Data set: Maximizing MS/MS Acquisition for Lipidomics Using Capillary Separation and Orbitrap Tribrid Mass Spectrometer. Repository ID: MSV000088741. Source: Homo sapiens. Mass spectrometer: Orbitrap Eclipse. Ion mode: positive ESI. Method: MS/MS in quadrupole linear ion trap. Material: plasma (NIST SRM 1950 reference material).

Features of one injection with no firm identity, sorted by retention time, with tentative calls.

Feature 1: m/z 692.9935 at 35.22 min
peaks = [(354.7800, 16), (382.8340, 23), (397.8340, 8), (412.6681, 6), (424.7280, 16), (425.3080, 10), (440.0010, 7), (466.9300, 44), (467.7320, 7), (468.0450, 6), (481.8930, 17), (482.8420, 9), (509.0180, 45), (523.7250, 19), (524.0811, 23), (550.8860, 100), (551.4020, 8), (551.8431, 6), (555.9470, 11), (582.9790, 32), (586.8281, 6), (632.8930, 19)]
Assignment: Likely inorganic or metal-containing ion.

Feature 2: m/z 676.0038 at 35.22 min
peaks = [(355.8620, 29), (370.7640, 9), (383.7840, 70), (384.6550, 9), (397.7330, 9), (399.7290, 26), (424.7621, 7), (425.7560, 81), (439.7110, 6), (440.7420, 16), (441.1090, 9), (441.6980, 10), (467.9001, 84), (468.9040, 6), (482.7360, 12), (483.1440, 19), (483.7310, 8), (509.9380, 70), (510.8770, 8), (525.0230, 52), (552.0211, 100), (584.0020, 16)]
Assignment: Likely inorganic or metal-containing ion.

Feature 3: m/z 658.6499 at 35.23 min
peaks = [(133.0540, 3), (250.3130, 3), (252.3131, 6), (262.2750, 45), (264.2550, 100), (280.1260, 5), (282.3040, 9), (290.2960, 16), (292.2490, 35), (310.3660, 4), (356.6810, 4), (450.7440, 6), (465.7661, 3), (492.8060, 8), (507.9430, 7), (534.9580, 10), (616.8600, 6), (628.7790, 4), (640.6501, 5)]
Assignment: Ion formula probably C44H84NO2+. This ion alone may not settle the call. Some main peaks are unassigned, so the spectrum may be mixed.

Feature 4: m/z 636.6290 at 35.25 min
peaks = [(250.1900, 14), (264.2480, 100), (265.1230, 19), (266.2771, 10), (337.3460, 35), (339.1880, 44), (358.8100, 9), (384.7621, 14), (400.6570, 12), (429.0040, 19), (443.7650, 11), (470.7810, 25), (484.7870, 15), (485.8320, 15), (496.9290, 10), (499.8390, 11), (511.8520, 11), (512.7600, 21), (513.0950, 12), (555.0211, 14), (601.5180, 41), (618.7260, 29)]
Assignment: Ion formula probably C41H82NO3+. Some main peaks are unassigned, so the spectrum may be mixed.

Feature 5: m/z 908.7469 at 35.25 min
peaks = [(86.1140, 8), (184.0720, 100, "C5H15NO4P+"), (184.9980, 21), (186.1190, 11), (278.1110, 4), (283.1830, 5), (305.9150, 6), (307.0001, 6), (358.6871, 4), (621.7811, 4), (672.6630, 5, "C45H86NO2+"), (892.7650, 3)]
Assignment: Probably PC O-46:4, C54H102NO7P, as [M+H]+.

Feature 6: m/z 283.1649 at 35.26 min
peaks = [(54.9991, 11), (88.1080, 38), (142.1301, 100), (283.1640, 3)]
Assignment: Ion formula probably C14H23N2O4+. A better scan would help confirm this. Some main peaks are unassigned, so the spectrum may be mixed.

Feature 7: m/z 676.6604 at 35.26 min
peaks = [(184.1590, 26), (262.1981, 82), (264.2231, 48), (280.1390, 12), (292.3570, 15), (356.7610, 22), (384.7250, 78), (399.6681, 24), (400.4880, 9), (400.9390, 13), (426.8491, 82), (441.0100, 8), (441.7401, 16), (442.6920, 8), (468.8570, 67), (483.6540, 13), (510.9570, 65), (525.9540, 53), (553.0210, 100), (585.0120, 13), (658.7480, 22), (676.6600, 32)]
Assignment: Ion formula probably C44H86NO3+. A better scan would help confirm this. Some main peaks are unassigned, so the spectrum may be mixed.

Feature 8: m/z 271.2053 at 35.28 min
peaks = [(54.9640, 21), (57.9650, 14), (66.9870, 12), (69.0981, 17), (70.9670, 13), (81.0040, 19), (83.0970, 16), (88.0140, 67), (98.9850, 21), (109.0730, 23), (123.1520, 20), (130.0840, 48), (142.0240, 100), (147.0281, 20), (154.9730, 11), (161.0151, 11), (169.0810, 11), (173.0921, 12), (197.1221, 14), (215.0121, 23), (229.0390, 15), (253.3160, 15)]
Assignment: No formula scored well. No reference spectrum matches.

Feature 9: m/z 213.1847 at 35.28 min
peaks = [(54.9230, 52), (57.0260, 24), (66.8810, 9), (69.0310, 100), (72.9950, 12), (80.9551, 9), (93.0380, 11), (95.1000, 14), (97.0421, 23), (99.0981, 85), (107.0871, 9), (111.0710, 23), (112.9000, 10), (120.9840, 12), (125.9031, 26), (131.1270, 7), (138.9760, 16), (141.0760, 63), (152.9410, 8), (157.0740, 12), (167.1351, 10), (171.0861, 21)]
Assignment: No formula scored well. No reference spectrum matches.

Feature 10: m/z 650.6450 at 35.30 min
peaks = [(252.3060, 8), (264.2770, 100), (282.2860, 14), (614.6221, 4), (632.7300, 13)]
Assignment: The ion is C42H84NO3+. A better scan would help confirm this. Some main peaks are unassigned, so the spectrum may be mixed.

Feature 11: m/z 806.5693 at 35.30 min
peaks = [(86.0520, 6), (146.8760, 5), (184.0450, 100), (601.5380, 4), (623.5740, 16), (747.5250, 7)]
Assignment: Ion formula probably C46H81NO8P+.

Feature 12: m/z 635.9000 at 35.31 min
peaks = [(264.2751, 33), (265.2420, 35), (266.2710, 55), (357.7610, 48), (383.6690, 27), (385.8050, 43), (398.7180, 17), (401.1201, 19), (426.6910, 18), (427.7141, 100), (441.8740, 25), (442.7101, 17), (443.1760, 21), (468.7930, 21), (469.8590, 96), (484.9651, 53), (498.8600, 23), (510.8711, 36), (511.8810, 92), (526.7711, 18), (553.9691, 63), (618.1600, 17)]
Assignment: Likely inorganic or metal-containing ion.

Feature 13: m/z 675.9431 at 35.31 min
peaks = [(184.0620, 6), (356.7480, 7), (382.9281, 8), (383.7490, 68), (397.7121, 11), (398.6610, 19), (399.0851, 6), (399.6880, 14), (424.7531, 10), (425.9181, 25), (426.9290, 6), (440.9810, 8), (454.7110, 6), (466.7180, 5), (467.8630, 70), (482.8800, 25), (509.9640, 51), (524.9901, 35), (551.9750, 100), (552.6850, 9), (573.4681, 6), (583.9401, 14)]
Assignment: Likely inorganic or metal-containing ion.

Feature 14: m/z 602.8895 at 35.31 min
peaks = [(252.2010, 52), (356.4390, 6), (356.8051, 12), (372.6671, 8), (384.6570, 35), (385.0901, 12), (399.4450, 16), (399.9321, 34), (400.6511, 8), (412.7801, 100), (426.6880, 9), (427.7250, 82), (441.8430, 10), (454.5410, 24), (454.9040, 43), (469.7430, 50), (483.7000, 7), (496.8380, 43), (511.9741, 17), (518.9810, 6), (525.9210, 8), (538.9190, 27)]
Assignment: Likely inorganic or metal-containing ion.

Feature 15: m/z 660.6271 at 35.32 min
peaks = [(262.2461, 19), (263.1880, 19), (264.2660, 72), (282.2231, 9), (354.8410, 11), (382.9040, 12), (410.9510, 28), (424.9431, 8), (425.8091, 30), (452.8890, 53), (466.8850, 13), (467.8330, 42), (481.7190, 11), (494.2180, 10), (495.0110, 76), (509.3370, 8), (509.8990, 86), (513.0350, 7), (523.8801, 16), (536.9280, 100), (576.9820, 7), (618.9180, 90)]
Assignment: Likely inorganic or metal-containing ion.

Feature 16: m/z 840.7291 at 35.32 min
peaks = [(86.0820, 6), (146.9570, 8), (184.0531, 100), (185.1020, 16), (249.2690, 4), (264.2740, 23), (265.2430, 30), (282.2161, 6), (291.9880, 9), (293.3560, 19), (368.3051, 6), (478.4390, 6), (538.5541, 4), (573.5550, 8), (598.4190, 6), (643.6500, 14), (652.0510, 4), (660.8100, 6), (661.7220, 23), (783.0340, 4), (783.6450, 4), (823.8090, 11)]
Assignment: Ion formula probably C50H98NO8+.

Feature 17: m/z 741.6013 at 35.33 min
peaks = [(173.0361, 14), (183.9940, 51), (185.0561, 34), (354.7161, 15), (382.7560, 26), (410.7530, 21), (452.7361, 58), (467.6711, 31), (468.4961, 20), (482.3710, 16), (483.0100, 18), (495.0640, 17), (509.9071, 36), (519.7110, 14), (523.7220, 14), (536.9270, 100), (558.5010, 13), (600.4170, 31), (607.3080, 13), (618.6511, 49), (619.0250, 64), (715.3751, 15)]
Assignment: Ion formula probably C45H82NaO6+. This ion alone may not settle the call.

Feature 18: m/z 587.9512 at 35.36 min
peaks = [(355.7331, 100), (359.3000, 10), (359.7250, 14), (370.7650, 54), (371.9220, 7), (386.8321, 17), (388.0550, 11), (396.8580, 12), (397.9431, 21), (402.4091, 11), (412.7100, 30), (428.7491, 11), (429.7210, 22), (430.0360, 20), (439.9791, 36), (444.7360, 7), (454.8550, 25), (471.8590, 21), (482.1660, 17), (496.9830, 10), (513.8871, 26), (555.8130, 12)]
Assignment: Likely inorganic or metal-containing ion.

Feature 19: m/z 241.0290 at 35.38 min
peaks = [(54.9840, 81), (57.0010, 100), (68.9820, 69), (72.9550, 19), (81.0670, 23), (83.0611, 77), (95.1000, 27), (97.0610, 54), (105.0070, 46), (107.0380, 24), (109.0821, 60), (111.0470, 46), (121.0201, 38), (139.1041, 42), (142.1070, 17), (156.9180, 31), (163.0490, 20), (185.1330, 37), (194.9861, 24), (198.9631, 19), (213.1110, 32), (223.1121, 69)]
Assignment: Mass differences fit C2H6O to 194.9861. No formula scored well. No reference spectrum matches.

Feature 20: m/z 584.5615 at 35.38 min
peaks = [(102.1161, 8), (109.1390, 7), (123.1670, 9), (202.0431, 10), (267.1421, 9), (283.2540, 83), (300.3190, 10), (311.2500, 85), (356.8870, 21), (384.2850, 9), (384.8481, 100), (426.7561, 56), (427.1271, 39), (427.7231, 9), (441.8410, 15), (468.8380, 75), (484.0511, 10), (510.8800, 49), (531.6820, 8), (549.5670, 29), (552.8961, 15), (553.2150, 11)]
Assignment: Ion formula probably C36H74NO4+. Some main peaks are unassigned, so the spectrum may be mixed.

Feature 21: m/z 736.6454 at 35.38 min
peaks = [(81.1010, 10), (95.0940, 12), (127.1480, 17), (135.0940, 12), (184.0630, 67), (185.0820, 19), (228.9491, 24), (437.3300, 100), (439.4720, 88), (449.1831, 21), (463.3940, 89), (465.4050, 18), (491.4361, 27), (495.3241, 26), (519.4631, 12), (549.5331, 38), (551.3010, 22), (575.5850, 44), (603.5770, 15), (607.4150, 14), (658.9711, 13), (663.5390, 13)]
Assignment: Ion formula probably C45H86NO6+. A better scan would help confirm this.

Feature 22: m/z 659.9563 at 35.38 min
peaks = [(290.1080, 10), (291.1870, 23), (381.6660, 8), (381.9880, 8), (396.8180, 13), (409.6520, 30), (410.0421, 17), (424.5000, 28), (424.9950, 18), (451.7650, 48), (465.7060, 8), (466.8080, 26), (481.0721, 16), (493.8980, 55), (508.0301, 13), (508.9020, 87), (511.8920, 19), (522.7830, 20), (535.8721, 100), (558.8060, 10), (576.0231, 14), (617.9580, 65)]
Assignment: Likely inorganic or metal-containing ion.
